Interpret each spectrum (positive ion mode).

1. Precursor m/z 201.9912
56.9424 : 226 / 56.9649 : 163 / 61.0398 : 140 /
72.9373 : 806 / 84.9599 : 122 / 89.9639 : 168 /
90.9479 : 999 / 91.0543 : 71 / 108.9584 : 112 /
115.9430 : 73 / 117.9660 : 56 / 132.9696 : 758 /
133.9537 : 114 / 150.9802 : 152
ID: Reads as inorganic or metal-containing ion. Collision energy 60.

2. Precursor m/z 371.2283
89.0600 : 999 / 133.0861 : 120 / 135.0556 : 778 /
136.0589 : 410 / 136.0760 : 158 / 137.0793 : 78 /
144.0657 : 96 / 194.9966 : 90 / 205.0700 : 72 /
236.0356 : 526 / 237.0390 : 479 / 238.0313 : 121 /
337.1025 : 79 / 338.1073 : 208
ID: Best structure, with high confidence: Octaethylene glycol, OCCOCCOCCOCCOCCOCCOCCOCCO (C16H34O9, [M+H]+). Some main peaks are unassigned, so the spectrum may be mixed. Collision energy 40.

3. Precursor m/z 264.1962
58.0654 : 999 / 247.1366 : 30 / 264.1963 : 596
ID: Ion C16H26NO2+, likely [M+H]+ of C16H25NO2; structure open. Collision energy 15.
Ranked candidates for C16H25NO2 [M+H]+: Tramadol, COc1cccc(C2(O)CCCCC2CN(C)C)c1, p=0.26; Desvenlafaxine, CN(C)CC(c1ccc(O)cc1)C1(O)CCCCC1, p=0.08; not listed, p=0.66
Fragment ions: 58.0654 = C3H8N+; 264.1963 = C16H26NO2+ (precursor)

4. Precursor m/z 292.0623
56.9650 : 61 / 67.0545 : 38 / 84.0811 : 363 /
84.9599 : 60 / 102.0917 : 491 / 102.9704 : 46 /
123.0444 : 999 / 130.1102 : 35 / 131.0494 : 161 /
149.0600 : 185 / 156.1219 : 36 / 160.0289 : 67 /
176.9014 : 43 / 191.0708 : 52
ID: Fragments with one fitting formula: 123.0444 C7H7O2+, 84.0811 C5H10N+. Often a marker: 84.0811 (lysine or pipecolate immonium); isomers are possible. No confident formula. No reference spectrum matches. Collision energy 40.

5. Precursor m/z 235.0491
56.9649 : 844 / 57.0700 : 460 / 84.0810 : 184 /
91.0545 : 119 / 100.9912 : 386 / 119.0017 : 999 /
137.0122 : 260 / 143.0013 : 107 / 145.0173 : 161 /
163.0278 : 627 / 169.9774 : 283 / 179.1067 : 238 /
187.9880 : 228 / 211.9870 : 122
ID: Reads as calcium adduct ion (CaC7H15O6+). Collision energy 40.

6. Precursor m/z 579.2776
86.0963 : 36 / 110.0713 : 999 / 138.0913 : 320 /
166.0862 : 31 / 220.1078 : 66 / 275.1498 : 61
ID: Fragments with one fitting formula: 138.0913 C8H12NO+, 110.0713 C5H8N3+. Often a marker: 110.0713 (histidine immonium); isomers are possible. Candidate ion formulas, none certain: C26H39N6O9+ 0.11. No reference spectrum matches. Collision energy 50.

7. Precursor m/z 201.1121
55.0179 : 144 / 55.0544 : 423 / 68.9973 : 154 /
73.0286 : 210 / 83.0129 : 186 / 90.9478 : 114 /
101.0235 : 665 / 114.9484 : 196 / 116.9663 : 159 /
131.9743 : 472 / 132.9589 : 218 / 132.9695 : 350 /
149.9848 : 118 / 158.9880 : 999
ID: Best ion formula, uncertain: C10H17O4+. Some main peaks are unassigned, so the spectrum may be mixed. Collision energy 40.

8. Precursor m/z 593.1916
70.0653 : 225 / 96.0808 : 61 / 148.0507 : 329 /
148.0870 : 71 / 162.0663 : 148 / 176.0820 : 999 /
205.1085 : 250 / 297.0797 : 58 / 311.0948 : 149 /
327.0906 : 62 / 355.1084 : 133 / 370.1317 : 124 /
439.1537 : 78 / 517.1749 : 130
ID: Fragments with one fitting formula: 148.0870 C8H10N3+, 96.0808 C6H10N+, 70.0653 C4H8N+. Often a marker: 70.0653 (proline immonium); isomers are possible. Candidate ion formulas, none certain: C26H33N4O10S+ 0.09. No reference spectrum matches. Collision energy 50.

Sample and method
Species named by the depositors: Homo sapiens
Title: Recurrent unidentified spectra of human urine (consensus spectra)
